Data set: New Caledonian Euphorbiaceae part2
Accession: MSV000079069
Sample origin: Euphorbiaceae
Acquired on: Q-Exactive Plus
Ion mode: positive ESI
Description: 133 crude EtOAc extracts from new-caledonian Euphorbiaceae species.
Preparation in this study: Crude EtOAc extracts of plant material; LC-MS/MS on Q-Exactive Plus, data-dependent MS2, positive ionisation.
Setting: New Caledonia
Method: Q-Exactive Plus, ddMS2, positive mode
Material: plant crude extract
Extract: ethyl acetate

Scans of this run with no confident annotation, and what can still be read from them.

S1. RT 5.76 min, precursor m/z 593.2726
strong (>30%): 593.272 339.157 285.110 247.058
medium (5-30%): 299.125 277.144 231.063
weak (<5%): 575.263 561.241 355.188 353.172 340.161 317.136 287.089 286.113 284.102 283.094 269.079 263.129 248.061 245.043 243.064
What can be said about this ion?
No confident formula. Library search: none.

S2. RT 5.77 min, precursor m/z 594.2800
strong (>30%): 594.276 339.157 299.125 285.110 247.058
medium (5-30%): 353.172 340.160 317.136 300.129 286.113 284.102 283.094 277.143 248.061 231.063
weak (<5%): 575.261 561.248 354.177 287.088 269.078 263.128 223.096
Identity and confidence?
No confident formula. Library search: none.

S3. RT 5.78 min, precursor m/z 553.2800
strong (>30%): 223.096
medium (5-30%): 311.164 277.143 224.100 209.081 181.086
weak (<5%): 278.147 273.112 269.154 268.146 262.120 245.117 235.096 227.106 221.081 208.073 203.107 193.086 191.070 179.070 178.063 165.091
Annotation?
No confident formula. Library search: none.

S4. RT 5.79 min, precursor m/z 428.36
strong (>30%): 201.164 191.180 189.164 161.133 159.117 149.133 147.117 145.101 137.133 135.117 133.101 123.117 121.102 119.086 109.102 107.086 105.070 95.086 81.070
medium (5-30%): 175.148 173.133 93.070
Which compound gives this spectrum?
Ion formula probably C29H47O2+. What was isolated is the M+1 isotope of that ion. Estimated probability 0.83.

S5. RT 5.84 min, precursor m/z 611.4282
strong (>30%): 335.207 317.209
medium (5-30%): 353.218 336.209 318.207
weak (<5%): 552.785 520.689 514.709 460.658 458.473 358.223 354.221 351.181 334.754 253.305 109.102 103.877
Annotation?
No confident formula. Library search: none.

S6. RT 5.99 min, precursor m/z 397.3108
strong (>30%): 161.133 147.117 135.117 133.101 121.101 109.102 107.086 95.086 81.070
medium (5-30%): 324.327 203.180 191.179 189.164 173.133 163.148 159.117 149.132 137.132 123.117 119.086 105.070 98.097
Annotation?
By mass alone: 173.133 C13H17+, 163.148 C12H19+, 161.133 C12H17+, 159.117 C12H15+, 149.132 C11H17+, 147.117 C11H15+, 137.132 C10H17+, 135.117 C10H15+, 133.101 C10H13+, 123.117 C9H15+, 121.101 C9H13+, 119.086 C9H11+, 109.102 C8H13+, 107.086 C8H11+, 105.070 C8H9+, 98.097 C6H12N+, 95.086 C7H11+, 81.070 C6H9+. No confident formula. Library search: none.

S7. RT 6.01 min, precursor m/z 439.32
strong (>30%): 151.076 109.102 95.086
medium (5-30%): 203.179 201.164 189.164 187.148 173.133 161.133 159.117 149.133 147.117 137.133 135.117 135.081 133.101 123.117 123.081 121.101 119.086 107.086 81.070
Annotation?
By mass alone: 173.133 C13H17+, 161.133 C12H17+, 159.117 C12H15+, 149.133 C11H17+, 147.117 C11H15+, 137.133 C10H17+, 135.117 C10H15+, 135.081 C9H11O+, 133.101 C10H13+, 123.117 C9H15+, 123.081 C8H11O+, 121.101 C9H13+, 119.086 C9H11+, 109.102 C8H13+, 107.086 C8H11+, 95.086 C7H11+, 81.070 C6H9+. No confident formula. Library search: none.

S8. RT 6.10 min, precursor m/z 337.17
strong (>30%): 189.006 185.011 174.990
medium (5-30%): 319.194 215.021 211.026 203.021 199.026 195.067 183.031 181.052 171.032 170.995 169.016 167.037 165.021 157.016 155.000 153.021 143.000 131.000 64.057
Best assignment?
Probably not a sample metabolite as such: nickel adduct ion, NiC15H35O2S+. Estimated probability 0.66.

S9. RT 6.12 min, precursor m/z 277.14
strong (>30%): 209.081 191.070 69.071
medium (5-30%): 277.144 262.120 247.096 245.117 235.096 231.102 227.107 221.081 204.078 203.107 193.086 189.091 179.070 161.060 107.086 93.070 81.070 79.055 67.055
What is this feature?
By mass alone: 107.086 C8H11+, 93.070 C7H9+, 81.070 C6H9+, 79.055 C6H7+, 69.071 C5H9+, 67.055 C5H7+. No confident formula. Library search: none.

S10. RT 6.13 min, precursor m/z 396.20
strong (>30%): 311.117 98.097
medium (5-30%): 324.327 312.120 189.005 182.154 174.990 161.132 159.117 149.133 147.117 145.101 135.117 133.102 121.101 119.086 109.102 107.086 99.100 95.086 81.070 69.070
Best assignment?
By mass alone: 161.132 C12H17+, 159.117 C12H15+, 149.133 C11H17+, 147.117 C11H15+, 145.101 C11H13+, 135.117 C10H15+, 133.102 C10H13+, 121.101 C9H13+, 119.086 C9H11+, 109.102 C8H13+, 107.086 C8H11+, 98.097 C6H12N+, 95.086 C7H11+, 81.070 C6H9+, 69.070 C5H9+. No confident formula. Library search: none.

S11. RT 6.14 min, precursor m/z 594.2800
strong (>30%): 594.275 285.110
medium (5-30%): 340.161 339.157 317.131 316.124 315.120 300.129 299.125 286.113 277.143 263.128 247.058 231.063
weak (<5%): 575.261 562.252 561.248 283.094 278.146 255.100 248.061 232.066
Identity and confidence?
No confident formula. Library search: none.

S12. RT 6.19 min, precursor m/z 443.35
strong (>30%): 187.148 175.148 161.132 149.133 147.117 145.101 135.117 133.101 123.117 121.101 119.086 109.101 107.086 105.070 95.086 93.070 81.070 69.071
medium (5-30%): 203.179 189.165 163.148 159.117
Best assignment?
By mass alone: 163.148 C12H19+, 161.132 C12H17+, 159.117 C12H15+, 149.133 C11H17+, 147.117 C11H15+, 145.101 C11H13+, 135.117 C10H15+, 133.101 C10H13+, 123.117 C9H15+, 121.101 C9H13+, 119.086 C9H11+, 109.101 C8H13+, 107.086 C8H11+, 105.070 C8H9+, 95.086 C7H11+, 93.070 C7H9+, 81.070 C6H9+, 69.071 C5H9+. No confident formula. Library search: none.

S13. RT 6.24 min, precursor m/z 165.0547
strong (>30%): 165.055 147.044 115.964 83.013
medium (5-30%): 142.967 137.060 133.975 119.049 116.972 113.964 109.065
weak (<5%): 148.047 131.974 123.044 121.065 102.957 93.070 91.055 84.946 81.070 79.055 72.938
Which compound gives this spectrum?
By mass alone: 109.065 C7H9O+, 91.055 C7H7+, 83.013 C4H3O2+, 81.070 C6H9+. No confident formula. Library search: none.

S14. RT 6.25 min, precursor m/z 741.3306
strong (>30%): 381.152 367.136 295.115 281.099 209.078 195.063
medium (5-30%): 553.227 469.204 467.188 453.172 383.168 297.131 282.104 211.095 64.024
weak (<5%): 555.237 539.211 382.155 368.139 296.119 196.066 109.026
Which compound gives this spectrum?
No confident formula. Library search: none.

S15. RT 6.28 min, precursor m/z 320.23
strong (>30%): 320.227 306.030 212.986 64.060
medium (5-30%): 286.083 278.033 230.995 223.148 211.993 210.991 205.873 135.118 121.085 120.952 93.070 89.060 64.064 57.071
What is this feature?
By mass alone: 93.070 C7H9+, 89.060 C4H9O2+, 57.071 C4H9+. No confident formula. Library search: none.

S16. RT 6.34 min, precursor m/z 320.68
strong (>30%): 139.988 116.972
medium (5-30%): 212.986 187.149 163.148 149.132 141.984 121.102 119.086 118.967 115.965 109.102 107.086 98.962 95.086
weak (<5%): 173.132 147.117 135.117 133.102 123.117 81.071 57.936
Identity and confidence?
By mass alone: 119.086 C9H11+, 109.102 C8H13+, 107.086 C8H11+, 95.086 C7H11+. No confident formula. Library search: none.

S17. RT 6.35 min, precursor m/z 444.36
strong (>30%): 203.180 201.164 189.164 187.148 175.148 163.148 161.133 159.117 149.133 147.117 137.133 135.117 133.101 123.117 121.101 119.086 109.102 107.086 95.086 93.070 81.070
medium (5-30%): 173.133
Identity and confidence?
By mass alone: 173.133 C13H17+, 163.148 C12H19+, 161.133 C12H17+, 159.117 C12H15+, 149.133 C11H17+, 147.117 C11H15+, 137.133 C10H17+, 135.117 C10H15+, 133.101 C10H13+, 123.117 C9H15+, 121.101 C9H13+, 119.086 C9H11+, 109.102 C8H13+, 107.086 C8H11+, 95.086 C7H11+, 93.070 C7H9+, 81.070 C6H9+. No confident formula. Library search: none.

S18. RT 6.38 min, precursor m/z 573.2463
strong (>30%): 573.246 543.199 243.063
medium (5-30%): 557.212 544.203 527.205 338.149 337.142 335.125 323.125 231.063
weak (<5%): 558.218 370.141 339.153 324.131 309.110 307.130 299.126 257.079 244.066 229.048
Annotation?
No confident formula. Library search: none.

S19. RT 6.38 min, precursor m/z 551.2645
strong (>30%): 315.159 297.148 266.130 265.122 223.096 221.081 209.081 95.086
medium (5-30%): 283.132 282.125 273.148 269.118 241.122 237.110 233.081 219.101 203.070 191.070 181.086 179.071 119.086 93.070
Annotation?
By mass alone: 119.086 C9H11+, 95.086 C7H11+, 93.070 C7H9+. No confident formula. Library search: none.

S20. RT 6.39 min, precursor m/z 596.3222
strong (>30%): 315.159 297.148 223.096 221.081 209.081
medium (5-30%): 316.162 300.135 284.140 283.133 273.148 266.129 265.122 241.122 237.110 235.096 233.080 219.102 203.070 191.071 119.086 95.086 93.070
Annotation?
By mass alone: 119.086 C9H11+, 95.086 C7H11+, 93.070 C7H9+. No confident formula. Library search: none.

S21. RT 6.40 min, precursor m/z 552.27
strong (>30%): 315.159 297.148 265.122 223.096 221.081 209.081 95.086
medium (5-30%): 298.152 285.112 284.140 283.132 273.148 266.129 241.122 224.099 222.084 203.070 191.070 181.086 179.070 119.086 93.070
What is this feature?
By mass alone: 119.086 C9H11+, 95.086 C7H11+, 93.070 C7H9+. No confident formula. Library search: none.

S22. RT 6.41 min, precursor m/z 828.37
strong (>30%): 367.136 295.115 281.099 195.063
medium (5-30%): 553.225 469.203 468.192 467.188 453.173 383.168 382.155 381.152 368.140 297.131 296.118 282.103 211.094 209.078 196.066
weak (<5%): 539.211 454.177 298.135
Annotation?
Ion formula probably C38H60NaO18+. What was isolated is the M+1 isotope of that ion. Estimated probability 0.70.
